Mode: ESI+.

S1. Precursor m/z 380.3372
363.311,20 C20H43O5+ (NH3 lost)
223.153,6
195.123,85 C8H19O5+ (C12H27N lost)
177.112,7
151.097,12 C6H15O4+
141.164,2
133.086,49
117.091,5 C6H13O2+
107.086,2
107.071,9 C4H11O3+
99.118,4
97.102,2
89.060,100
85.102,39 C6H13+
83.086,2
Result: [M+NH4]+ of C20H42O5; probably 3,6,9,12-Tetraoxatetracosan-1-ol, CCCCCCCCCCCCOCCOCCOCCOCCO or a near isomer. Class: Organooxygen compounds. RT 10.8 min.
Chance of each structure for C20H42O5 [M+NH4]+: 3,6,9,12-Tetraoxatetracosan-1-ol, CCCCCCCCCCCCOCCOCCOCCOCCO, p=82% | 2-[2-[2-[2-(3-methylundecoxy)ethoxy]ethoxy]ethoxy]ethanol, CCCCCCCCC(C)CCOCCOCCOCCOCCO, p=6% | not listed, p=12%

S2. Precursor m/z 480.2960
431.243,14 C25H35O6+ (CH7NO lost)
417.227,17
399.217,11 C24H31O5+ (C2H11NO2 lost)
392.208,38 C21H30NO6+ (C5H12O lost)
335.186,14 C19H27O5+ (C7H15NO2 lost)
322.128,43
321.125,20
301.181,8 C19H25O3+ (C7H17NO4 lost)
299.062,35
252.050,72
251.047,100
229.123,11 C15H17O2+
227.023,8
225.043,24 C13H7NO3+•
223.064,25 C14H9NO2+•
203.128,60 C10H19O4+
192.139,11 C12H18NO+
159.118,7 C12H15+
153.091,14 C9H13O2+
151.076,33 C9H11O2+
147.118,7 C11H15+
141.091,11 C8H13O2+
135.117,7 C10H15+
135.081,16 C9H11O+
133.086,12
125.096,37 C8H13O+
121.102,11 C9H13+
109.102,10 C8H13+
109.065,8 C7H9O+
107.086,14 C8H11+
99.081,8 C6H11O+
97.102,25 C7H13+
95.086,14 C7H11+
93.071,9 C7H9+
89.060,12
81.071,13 C6H9+
Result: Ion formula probably C26H42NO7+. A better scan would help confirm this. RT 10.8 min.

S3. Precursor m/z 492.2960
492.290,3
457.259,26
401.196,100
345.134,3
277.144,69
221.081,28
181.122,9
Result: Likely formula C27H38O7 ([M+NH4]+, ion C27H42NO7+). RT 10.8 min.

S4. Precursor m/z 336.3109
319.284,21
251.201,6
248.173,5
220.141,3
189.112,2
171.101,3
151.097,85 C6H15O4+ (C12H27N lost)
133.086,28
121.101,2
117.055,3
109.102,3
107.071,6 C4H11O3+
103.076,3
100.076,2
97.102,4 C7H13+
95.086,3
89.060,100
85.102,21 C6H13+
83.086,3
81.071,4
Result: [M+NH4]+ of C18H38O4; probably Triethylene Glycol Monododecyl Ether, CCCCCCCCCCCCOCCOCCOCCO or a near isomer. Class: Organooxygen compounds. RT 10.8 min.
Chance of each structure for C18H38O4 [M+NH4]+: Triethylene Glycol Monododecyl Ether, CCCCCCCCCCCCOCCOCCOCCO, p=71% | 2-[2-[2-(10-methylundecoxy)ethoxy]ethoxy]ethanol, CC(C)CCCCCCCCCOCCOCCOCCO, p=6% | 2-[2-[2-(3-methylundecoxy)ethoxy]ethoxy]ethanol, CCCCCCCCC(C)CCOCCOCCOCCO, p=5% | 2-[2-[2-(9-methylundecoxy)ethoxy]ethoxy]ethanol, CCC(C)CCCCCCCCOCCOCCOCCO, p=4% | 2-[2-[2-(5-methylundecoxy)ethoxy]ethoxy]ethanol, CCCCCCC(C)CCCCOCCOCCOCCO, p=3% | not listed, p=11%

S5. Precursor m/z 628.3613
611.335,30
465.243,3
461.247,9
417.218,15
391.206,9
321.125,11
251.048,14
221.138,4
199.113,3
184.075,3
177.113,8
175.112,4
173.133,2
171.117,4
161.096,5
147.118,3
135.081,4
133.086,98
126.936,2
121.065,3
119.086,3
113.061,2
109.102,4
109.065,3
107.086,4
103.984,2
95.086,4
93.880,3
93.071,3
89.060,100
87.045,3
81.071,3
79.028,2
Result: Precursor loses NH3 to 611.335. Low-mass fragments fit 133.086 C6H13O3+, 89.060 C4H9O2+. Commonly read as 133.086 (polyethylene glycol unit), 89.060 (polyethylene glycol unit), though other structures fit. No confident formula. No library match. RT 10.8 min.

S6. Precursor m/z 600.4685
600.472,3 C30H66NO10+ precursor
583.443,6 C30H63O10+ (NH3 lost)
415.255,3
301.275,5 C18H37O3+
283.176,2
257.248,8 C16H33O2+
221.139,3
213.221,4
177.112,17 C8H17O4+
133.086,60 C6H13O3+
131.071,3
117.091,9 C6H13O2+
111.117,3
99.117,2
97.102,5 C7H13+
95.086,2
89.060,100 C4H9O2+
87.045,7 C4H7O2+
85.102,16 C6H13+
83.086,2
Result: [M+NH4]+ of C30H62O10; a weak lead is CCCCCCCCCCOCC(C)OCC(C)OCCOCCOCCOCCOCCOCCOCCO or something close to it. Class: Organooxygen compounds. RT 10.8 min.
Chance of each structure for C30H62O10 [M+NH4]+: CCCCCCCCCCOCC(C)OCC(C)OCCOCCOCCOCCOCCOCCOCCO, p=50% | Polidocanol, CCCCCCCCCCCCOCCOCCOCCOCCOCCOCCOCCOCCOCCO, p=3% | not listed, p=47%

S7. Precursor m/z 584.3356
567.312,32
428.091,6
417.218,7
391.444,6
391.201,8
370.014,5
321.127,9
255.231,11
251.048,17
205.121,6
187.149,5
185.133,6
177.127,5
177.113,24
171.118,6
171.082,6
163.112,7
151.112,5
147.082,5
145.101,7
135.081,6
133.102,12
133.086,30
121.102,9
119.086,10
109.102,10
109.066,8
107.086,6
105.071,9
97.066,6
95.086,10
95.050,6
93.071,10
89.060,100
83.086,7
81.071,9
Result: Precursor loses NH3 to 567.312. Low-mass fragments fit 171.118 C13H15+, 163.112 C11H15O+, 151.112 C10H15O+, 145.101 C11H13+, 135.081 C9H11O+, 133.102 C10H13+, 133.086 C6H13O3+, 121.102 C9H13+, 119.086 C9H11+, 109.102 C8H13+, 107.086 C8H11+, 105.071 C8H9+, 97.066 C6H9O+, 95.086 C7H11+, 95.050 C6H7O+, 93.071 C7H9+, 89.060 C4H9O2+. Commonly read as 133.086 (polyethylene glycol unit), 89.060 (polyethylene glycol unit), though other structures fit. Tentative formulas, best first: C29H50N3O7S+ 0.38. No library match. RT 10.8 min.

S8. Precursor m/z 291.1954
291.198,79 C18H27O3+ precursor
276.151,100
273.220,19
273.186,54 C18H25O2+ (H2O lost)
261.128,79
259.169,76 C17H23O2+ (CH4O lost)
255.210,18
255.175,21 C18H23O+ (2 H2O lost)
249.163,19
247.147,20
235.130,41
231.174,52 C16H23O+ (C2H4O2 lost)
231.138,18 C15H19O2+ (C3H8O lost)
207.139,31 C13H19O2+ (C5H8O lost)
203.107,71 C13H15O2+ (C5H12O lost)
193.123,51 C12H17O2+ (C6H10O lost)
189.128,35 C13H17O+ (C5H10O2 lost)
179.070,36 C10H11O3+ (C8H16 lost)
171.117,26 C13H15+ (C5H12O3 lost)
171.081,22
157.101,21 C12H13+ (C6H14O3 lost)
149.096,64 C10H13O+ (C8H14O2 lost)
147.117,24 C11H15+ (C7H12O3 lost)
147.044,56 C9H7O2+ (C9H20O lost)
135.117,19 C10H15+ (C8H12O3 lost)
133.102,20 C10H13+ (C8H14O3 lost)
123.117,20 C9H15+ (C9H12O3 lost)
121.102,30 C9H13+ (C9H14O3 lost)
119.086,38 C9H11+ (C9H16O3 lost)
109.102,26 C8H13+ (C10H14O3 lost)
107.086,36 C8H11+ (C10H16O3 lost)
105.070,19 C8H9+ (C10H18O3 lost)
95.086,34 C7H11+ (C11H16O3 lost)
93.071,29 C7H9+ (C11H18O3 lost)
85.065,34 C5H9O+
81.070,24 C6H9+
Result: Likely formula C18H26O3 ([M+H]+, ion C18H27O3+). RT 10.7 min.
Chance of each structure for C18H26O3 [M+H]+: COC(=O)C=Cc1cc(C(C)(C)C)c(O)c(C(C)(C)C)c1, p=26% | COC(=O)C=Cc1cc(C(C)(C)C)cc(C(C)(C)C)c1O, p=3% | not listed, p=71%

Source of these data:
Source given for the study: environmental samples
Mass spectrometer: Q Exactive
Preparation in this study: Seawater dissolved organic matter extracted by solid-phase extraction on PPL cartridges; analysed by LC-MS on a Q Exactive.
Extract: solid-phase extraction, PPL cartridge
Setting: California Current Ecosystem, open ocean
Material: seawater dissolved organic matter
Data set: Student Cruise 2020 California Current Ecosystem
Keywords: DOM, Ocean, CCE
